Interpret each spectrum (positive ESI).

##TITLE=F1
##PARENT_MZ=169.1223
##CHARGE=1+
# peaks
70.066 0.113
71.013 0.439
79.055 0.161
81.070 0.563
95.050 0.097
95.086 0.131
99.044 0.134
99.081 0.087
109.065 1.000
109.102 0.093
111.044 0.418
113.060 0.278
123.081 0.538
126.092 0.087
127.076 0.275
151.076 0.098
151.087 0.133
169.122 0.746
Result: Losses from the precursor: C3H6 to 127.076, C2H6O to 123.081, C4H8 to 113.060. By mass alone: 127.076 C7H11O2+, 126.092 C7H12NO+, 123.081 C8H11O+, 113.060 C6H9O2+, 111.044 C6H7O2+, 109.102 C8H13+, 109.065 C7H9O+, 99.044 C5H7O2+, 95.086 C7H11+, 81.070 C6H9+, 79.055 C6H7+. RT 783 s.

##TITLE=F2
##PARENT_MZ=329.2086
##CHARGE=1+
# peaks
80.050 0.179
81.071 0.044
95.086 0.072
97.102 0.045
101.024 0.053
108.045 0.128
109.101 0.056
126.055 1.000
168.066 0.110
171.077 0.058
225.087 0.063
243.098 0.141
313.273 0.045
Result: By mass alone: 171.077 C7H11N2O3+, 168.066 C8H10NO3+, 126.055 C6H8NO2+, 109.101 C8H13+, 108.045 C6H6NO+, 101.024 C4H5O3+, 95.086 C7H11+, 80.050 C5H6N+. RT 783 s.

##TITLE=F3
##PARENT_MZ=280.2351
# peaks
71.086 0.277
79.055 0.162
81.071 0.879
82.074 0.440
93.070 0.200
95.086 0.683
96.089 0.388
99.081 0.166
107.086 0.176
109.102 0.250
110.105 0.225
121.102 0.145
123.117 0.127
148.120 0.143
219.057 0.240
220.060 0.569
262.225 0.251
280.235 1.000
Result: Ion formula C18H31O2+; adduct and structure open. What was isolated is the M+1 isotope of that ion. RT 773 s.

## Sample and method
Organism: Streptomyces clavuligerus
Strain: ATCC 27064
Data set: Streptomyces clavuligerus Lab
MassIVE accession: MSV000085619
